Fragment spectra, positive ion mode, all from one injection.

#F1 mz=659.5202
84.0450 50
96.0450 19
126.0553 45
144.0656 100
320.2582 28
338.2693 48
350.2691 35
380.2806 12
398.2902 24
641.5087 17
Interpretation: Ion C36H71N2O8+, likely [M+H]+ of C36H70N2O8; structure open. Estimated probability 0.83. Elutes at 871 s.
Assigned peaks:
- 84.0450: C4H6NO+
- 96.0450: C5H6NO+
- 126.0553: C6H8NO2+
- 144.0656: C6H10NO3+
- 320.2582: C20H34NO2+
- 338.2693: C20H36NO3+
- 350.2691: C21H36NO3+
- 398.2902: C22H40NO5+

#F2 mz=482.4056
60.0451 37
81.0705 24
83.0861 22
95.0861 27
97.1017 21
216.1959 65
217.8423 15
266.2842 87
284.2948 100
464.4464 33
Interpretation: Tentative composition C25H56NO7+. The call may need more than this one scan. Elutes at 897 s.

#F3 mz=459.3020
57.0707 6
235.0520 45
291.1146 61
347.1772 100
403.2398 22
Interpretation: Ion C28H44O3P+, likely [M+H]+ of C28H43O3P; structure open. Estimated probability 0.89. Elutes at 888 s.
Possible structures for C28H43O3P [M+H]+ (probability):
- bis(2,4-ditert-butylphenyl) hydrogen phosphite, CC(C)(C)c1ccc(OP(O)Oc2ccc(C(C)(C)C)cc2C(C)(C)C)c(C(C)(C)C)c1 (0.49)
- bis(3,5-ditert-butylphenyl) hydrogen phosphite, CC(C)(C)c1cc(OP(O)Oc2cc(C(C)(C)C)cc(C(C)(C)C)c2)cc(C(C)(C)C)c1 (0.03)
- bis(3,4-ditert-butylphenyl) hydrogen phosphite, CC(C)(C)c1ccc(OP(O)Oc2ccc(C(C)(C)C)c(C(C)(C)C)c2)cc1C(C)(C)C (0.03)
- other (0.45)
Assigned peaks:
- 57.0707: C4H9+
- 235.0520: C12H12O3P+
- 291.1146: C16H20O3P+
- 347.1772: C20H28O3P+
- 403.2398: C24H36O3P+ loss of C4H8

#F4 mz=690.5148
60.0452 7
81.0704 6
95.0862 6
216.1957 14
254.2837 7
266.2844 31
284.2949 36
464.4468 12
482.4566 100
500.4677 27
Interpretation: Likely the lipid HexCer 31:1;O4 (C37H71NO10, [M+H]+). Estimated probability 0.80. Elutes at 899 s.
Assigned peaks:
- 60.0452: C2H6NO+
- 81.0704: C6H9+
- 95.0862: C7H11+
- 216.1957: C12H26NO2+
- 266.2844: C18H36N+
- 284.2949: C18H38NO+
- 464.4468: C30H58NO2+
- 482.4566: C30H60NO3+
- 500.4677: C30H62NO4+

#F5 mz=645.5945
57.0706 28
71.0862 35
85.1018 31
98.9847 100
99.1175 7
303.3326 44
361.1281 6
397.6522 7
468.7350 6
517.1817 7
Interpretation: Low-mass fragments fit 99.1175 C7H15+, 85.1018 C6H13+, 71.0862 C5H11+, 57.0706 C4H9+. Elutes at 873 s.

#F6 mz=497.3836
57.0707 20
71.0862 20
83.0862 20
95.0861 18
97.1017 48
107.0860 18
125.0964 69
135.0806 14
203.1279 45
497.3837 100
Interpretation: Tentative composition C29H53O6+. Elutes at 886 s.
Assigned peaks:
- 57.0707: C4H9+
- 71.0862: C5H11+
- 83.0862: C6H11+
- 95.0861: C7H11+
- 97.1017: C7H13+
- 107.0860: C8H11+
- 125.0964: C8H13O+
- 135.0806: C9H11O+
- 203.1279: C10H19O4+
- 497.3837: C29H53O6+ precursor

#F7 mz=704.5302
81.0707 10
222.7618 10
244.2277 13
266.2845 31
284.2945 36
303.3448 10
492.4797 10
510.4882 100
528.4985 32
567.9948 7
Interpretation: Tentatively Alpha-Galactouronosylceramide II, CCCCCCCCCCCCCCCC(O)C(COC1OC(C(=O)O)C(O)C(O)C1O)NC(=O)C(O)CCCCCCCCCCCC or a related isomer (C38H73NO10, [M+H]+). Estimated probability 0.67. Elutes at 890 s.
Possible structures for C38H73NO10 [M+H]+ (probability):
- Alpha-Galactouronosylceramide II, CCCCCCCCCCCCCCCC(O)C(COC1OC(C(=O)O)C(O)C(O)C1O)NC(=O)C(O)CCCCCCCCCCCC (0.67)
- other (0.33)
Assigned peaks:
- 81.0707: C6H9+
- 244.2277: C14H30NO2+
- 266.2845: C18H36N+
- 492.4797: C32H62NO2+
- 510.4882: C32H64NO3+
- 528.4985: C32H66NO4+

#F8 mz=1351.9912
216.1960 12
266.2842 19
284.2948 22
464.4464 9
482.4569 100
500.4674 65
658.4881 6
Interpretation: Ion C72H139N2O20+, likely [2M+H]+ of C36H69NO10; structure open. This ion alone may not settle the call. Estimated probability 0.84. Elutes at 883 s.
Assigned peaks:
- 216.1960: C12H26NO2+
- 266.2842: C18H36N+
- 284.2948: C18H38NO+
- 464.4464: C30H58NO2+
- 482.4569: C30H60NO3+
- 500.4674: C30H62NO4+

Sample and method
Listed for the study as a whole: Synechococcus, environmental samples
Acquired on: Orbitrap QExactive HF
Preparation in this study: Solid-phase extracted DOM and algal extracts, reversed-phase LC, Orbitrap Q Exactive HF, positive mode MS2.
Sample: material: algal extract
Data set: DOM Interlab-LCMS 2021 - lab15
